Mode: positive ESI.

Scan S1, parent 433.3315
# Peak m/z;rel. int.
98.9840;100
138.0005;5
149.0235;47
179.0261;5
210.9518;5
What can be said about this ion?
Best ion formula, uncertain: C27H45O4+. Much of the strong signal is not assigned to this ion. Eluted at 4998 s.

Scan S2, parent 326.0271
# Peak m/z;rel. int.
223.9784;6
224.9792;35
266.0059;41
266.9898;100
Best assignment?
Neutral losses: C2H4O2 to 266.0059. Tentative formulas, best first: C12H12N3O4S2+ 0.56. The first would be C12H11N3O4S2 as [M+H]+. Under C12H12N3O4S2+: main product ions: 266.9898 C10H7N2O3S2+, 266.0059 C10H8N3O2S2+, 224.9792 C8H5N2O2S2+, 223.9784 C4H6N3O4S2+. Eluted at 4976 s.

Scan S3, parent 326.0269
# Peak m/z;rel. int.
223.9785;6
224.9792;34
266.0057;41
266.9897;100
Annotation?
Neutral losses: C2H4O2 to 266.0057. Tentative formulas, best first: C12H12N3O4S2+ 0.76. The first would be C12H11N3O4S2 as [M+H]+. Under C12H12N3O4S2+: main product ions: 266.9897 C10H7N2O3S2+, 266.0057 C10H8N3O2S2+, 224.9792 C8H5N2O2S2+, 223.9785 C4H6N3O4S2+. Eluted at 4726 s.

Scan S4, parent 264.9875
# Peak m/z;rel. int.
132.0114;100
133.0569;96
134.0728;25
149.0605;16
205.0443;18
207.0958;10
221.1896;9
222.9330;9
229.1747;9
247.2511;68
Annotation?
Unassigned. Eluted at 4853 s.

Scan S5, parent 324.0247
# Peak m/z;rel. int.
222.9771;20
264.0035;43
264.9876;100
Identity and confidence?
Neutral losses: C2H4O2 to 264.0035. Tentative formulas, best first: C8H16KNO8P+ 0.13. Eluted at 4907 s.

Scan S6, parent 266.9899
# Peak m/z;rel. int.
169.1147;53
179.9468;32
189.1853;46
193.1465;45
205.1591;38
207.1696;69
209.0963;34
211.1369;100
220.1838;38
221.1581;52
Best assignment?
Likely inorganic or metal-containing ion. This scan alone may not settle the call. Eluted at 4913 s.

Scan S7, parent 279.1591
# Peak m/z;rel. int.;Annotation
109.1013;15;C8H13+
149.0235;100;C8H5O3+
215.2146;8;
218.2166;7;
234.2180;8;
236.0726;8;
261.0582;14;
261.1767;11;
261.2158;10;
268.2550;8;
What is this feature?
C16H23O4+; most likely C16H22O4 as [M+H]+. No structure assigned. Class: Benzene and substituted derivatives. Eluted at 5049 s.
Structure candidates for C16H22O4 [M+H]+, most likely first: 15% Dibutyl phthalate, CCCCOC(=O)c1ccccc1C(=O)OCCCC; 3% Octyl hydrogen phthalate, CCCCCCCCOC(=O)c1ccccc1C(=O)O; 82% not listed

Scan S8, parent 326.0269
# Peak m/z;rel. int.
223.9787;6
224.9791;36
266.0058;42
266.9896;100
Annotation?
Neutral losses: C2H4O2 to 266.0058. Tentative formulas, best first: C12H12N3O4S2+ 0.81. The first would be C12H11N3O4S2 as [M+H]+. Under C12H12N3O4S2+: peaks explained: 266.9896 C10H7N2O3S2+, 266.0058 C10H8N3O2S2+, 224.9791 C8H5N2O2S2+, 223.9787 C4H6N3O4S2+. Eluted at 4851 s.

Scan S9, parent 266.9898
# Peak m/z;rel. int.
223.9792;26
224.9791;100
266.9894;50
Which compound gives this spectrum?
Likely inorganic or metal-containing ion. Eluted at 4849 s.

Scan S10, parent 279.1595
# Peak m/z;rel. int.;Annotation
95.0856;9;C7H11+
109.1015;10;C8H13+
113.9369;6;
119.8453;6;
123.1172;7;C9H15+
149.0236;100;C8H5O3+
261.0575;23;
Best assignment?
Tentatively Dibutyl phthalate, CCCCOC(=O)c1ccccc1C(=O)OCCCC or a related isomer (C16H22O4, [M+H]+). Eluted at 4986 s.
Structure candidates for C16H22O4 [M+H]+, most likely first: 50% Dibutyl phthalate, CCCCOC(=O)c1ccccc1C(=O)OCCCC; 7% Diisobutyl phthalate, CC(C)COC(=O)c1ccccc1C(=O)OCC(C)C; 5% MEHP, CCCCC(CC)COC(=O)c1ccccc1C(=O)O; 38% not listed

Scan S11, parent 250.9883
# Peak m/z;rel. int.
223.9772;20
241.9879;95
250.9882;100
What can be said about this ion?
Likely inorganic or metal-containing ion. Eluted at 4979 s.

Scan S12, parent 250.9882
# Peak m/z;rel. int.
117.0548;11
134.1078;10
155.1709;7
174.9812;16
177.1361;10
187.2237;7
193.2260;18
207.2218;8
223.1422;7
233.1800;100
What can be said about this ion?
Likely inorganic or metal-containing ion. This scan alone may not settle the call. Eluted at 4730 s.

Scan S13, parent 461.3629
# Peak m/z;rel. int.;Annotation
109.9991;7;
134.9269;6;
137.9995;8;
149.0235;100;C8H5O3+
168.9419;6;
179.0270;11;
221.9098;6;
222.9781;10;
269.8820;6;
437.0248;6;
What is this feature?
C29H49O4+; most likely C29H48O4 as [M+H]+. No structure assigned. Class: Benzene and substituted derivatives. Eluted at 4933 s.
Structure candidates for C29H48O4 [M+H]+, most likely first: 15% 1-O-decyl 2-O-undecyl benzene-1,2-dicarboxylate, CCCCCCCCCCCOC(=O)c1ccccc1C(=O)OCCCCCCCCCC; 5% 2-henicosoxycarbonylbenzoic acid, CCCCCCCCCCCCCCCCCCCCCOC(=O)c1ccccc1C(=O)O; 4% 1-O-octyl 2-O-tridecyl benzene-1,2-dicarboxylate, CCCCCCCCCCCCCOC(=O)c1ccccc1C(=O)OCCCCCCCC; 76% not listed

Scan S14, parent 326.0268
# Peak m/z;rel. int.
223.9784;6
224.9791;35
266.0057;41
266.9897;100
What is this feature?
Neutral losses: C2H4O2 to 266.0057. Tentative formulas, best first: C12H12N3O4S2+ 0.82. The first would be C12H11N3O4S2 as [M+H]+. Under C12H12N3O4S2+: fragments: 266.9897 C10H7N2O3S2+, 266.0057 C10H8N3O2S2+, 224.9791 C8H5N2O2S2+, 223.9784 C4H6N3O4S2+. Eluted at 5039 s.

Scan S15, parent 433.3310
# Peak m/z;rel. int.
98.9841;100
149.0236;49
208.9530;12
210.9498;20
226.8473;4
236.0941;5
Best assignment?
Best ion formula, uncertain: C27H45O4+. Much of the strong signal is not assigned to this ion. Eluted at 4934 s.

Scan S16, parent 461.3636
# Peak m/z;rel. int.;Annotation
138.0008;12;
140.0350;6;
149.0235;100;C8H5O3+
161.0064;6;
179.0265;12;
222.9749;14;
266.2128;6;
275.8982;7;
420.3337;6;
461.3624;14;C29H49O4+ precursor
What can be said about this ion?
Best ion formula, uncertain: C29H49O4+. Another ion of the same compound would help confirm this. Eluted at 4870 s.

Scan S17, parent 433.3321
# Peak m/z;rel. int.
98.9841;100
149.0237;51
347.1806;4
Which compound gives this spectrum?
Best ion formula, uncertain: C27H45O4+. Much of the strong signal is not assigned to this ion. Eluted at 4873 s.

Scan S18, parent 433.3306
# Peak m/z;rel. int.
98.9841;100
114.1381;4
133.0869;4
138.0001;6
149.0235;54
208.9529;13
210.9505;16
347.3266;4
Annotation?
Best ion formula, uncertain: C27H45O4+. Much of the strong signal is not assigned to this ion. Eluted at 4809 s.

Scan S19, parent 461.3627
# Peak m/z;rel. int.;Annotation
105.1427;5;
138.0012;7;
149.0235;100;C8H5O3+
159.0168;5;
179.0280;9;
222.9774;12;
226.2561;5;
261.9542;5;
272.0967;5;
299.3516;6;
Identity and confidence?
Best ion formula, uncertain: C29H49O4+. The call may need more than this one scan. Eluted at 4745 s.
Structure candidates for C29H48O4 [M+H]+, most likely first: 10% 1-O-decyl 2-O-undecyl benzene-1,2-dicarboxylate, CCCCCCCCCCCOC(=O)c1ccccc1C(=O)OCCCCCCCCCC; 3% 2-henicosoxycarbonylbenzoic acid, CCCCCCCCCCCCCCCCCCCCCOC(=O)c1ccccc1C(=O)O; 87% not listed

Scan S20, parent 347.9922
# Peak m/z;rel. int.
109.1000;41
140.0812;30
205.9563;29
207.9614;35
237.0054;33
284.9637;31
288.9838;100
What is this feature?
Likely inorganic or metal-containing ion. Eluted at 5026 s.

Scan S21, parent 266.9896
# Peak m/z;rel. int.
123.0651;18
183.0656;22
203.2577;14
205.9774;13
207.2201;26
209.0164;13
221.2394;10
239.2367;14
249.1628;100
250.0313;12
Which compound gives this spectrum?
Likely inorganic or metal-containing ion. This scan alone may not settle the call. Eluted at 5039 s.

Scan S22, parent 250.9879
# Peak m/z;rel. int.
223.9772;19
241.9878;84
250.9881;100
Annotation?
Likely inorganic or metal-containing ion. This scan alone may not settle the call. Eluted at 4853 s.

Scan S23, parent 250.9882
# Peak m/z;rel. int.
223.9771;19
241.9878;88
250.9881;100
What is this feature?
Likely inorganic or metal-containing ion. This scan alone may not settle the call. Eluted at 5041 s.

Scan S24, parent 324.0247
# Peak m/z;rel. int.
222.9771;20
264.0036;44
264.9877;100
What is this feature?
Neutral losses: C2H4O2 to 264.0036. Tentative formulas, best first: C8H16KNO8P+ 0.11. Eluted at 4970 s.

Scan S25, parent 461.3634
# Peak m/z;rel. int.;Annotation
149.0236;100;C8H5O3+
152.8580;6;
172.8857;6;
179.0257;11;
194.0089;6;
222.9768;13;
373.2407;7;
380.0872;6;
403.2356;9;
438.4237;6;
What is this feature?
C29H49O4+; most likely C29H48O4 as [M+H]+. No structure assigned. Class: Benzene and substituted derivatives. This scan alone may not settle the call. Eluted at 4995 s.
Structure candidates for C29H48O4 [M+H]+, most likely first: 12% 1-O-decyl 2-O-undecyl benzene-1,2-dicarboxylate, CCCCCCCCCCCOC(=O)c1ccccc1C(=O)OCCCCCCCCCC; 4% 2-henicosoxycarbonylbenzoic acid, CCCCCCCCCCCCCCCCCCCCCOC(=O)c1ccccc1C(=O)O; 3% 1-O-octyl 2-O-tridecyl benzene-1,2-dicarboxylate, CCCCCCCCCCCCCOC(=O)c1ccccc1C(=O)OCCCCCCCC; 81% not listed

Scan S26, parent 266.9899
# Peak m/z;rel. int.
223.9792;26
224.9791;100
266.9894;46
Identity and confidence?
Likely inorganic or metal-containing ion. Eluted at 4974 s.

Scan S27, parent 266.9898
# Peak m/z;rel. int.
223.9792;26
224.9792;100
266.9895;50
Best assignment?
Likely inorganic or metal-containing ion. Eluted at 4724 s.

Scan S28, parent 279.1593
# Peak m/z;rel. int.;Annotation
117.0826;7;
149.0237;100;C8H5O3+
261.0594;15;
261.2166;8;
265.1255;8;
Identity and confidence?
C16H23O4+; most likely C16H22O4 as [M+H]+. No structure assigned. Class: Benzene and substituted derivatives. Eluted at 4861 s.
Structure candidates for C16H22O4 [M+H]+, most likely first: 28% Octyl hydrogen phthalate, CCCCCCCCOC(=O)c1ccccc1C(=O)O; 7% Diisobutyl phthalate, CC(C)COC(=O)c1ccccc1C(=O)OCC(C)C; 6% Dibutyl phthalate, CCCCOC(=O)c1ccccc1C(=O)OCCCC; 3% 2-Methyl butyl propyl phthalate, CCCOC(=O)c1ccccc1C(=O)OCC(C)CC; 56% not listed

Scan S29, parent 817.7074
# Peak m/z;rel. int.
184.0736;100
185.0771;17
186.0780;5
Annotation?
A weak lead: SM 42:1;O2, C47H96N2O6P, [M]+. The selected precursor is its M+2 isotope peak. Eluted at 5023 s.

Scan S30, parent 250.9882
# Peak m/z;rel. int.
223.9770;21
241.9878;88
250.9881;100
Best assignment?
Likely inorganic or metal-containing ion. Eluted at 4916 s.

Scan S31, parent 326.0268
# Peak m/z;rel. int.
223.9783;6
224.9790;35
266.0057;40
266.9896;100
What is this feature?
Neutral losses: C2H4O2 to 266.0057. Tentative formulas, best first: C12H12N3O4S2+ 0.77. The first would be C12H11N3O4S2 as [M+H]+. Under C12H12N3O4S2+: fragments: 266.9896 C10H7N2O3S2+, 266.0057 C10H8N3O2S2+, 224.9790 C8H5N2O2S2+, 223.9783 C4H6N3O4S2+. Eluted at 4789 s.

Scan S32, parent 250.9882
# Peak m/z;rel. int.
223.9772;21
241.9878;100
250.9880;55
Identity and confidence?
Likely inorganic or metal-containing ion. Eluted at 4792 s.

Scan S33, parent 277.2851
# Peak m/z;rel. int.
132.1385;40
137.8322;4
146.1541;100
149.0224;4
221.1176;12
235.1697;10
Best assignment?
Fragments with one fitting formula: 146.1541 C8H20NO+, 132.1385 C7H18NO+. Eluted at 4811 s.

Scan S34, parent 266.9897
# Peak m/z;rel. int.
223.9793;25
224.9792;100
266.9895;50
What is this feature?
Likely inorganic or metal-containing ion. Eluted at 4787 s.

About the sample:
Sample origin: Homo sapiens
Mass spectrometer: LTQ Orbitrap Velos
Sample metadata: method: lipidomics LC-MS/MS, positive mode, HSS T3, LTQ Orbitrap Velos; treatment: icMERS-CoV infection; material: primary lung fibroblasts; time: 24 h
Title: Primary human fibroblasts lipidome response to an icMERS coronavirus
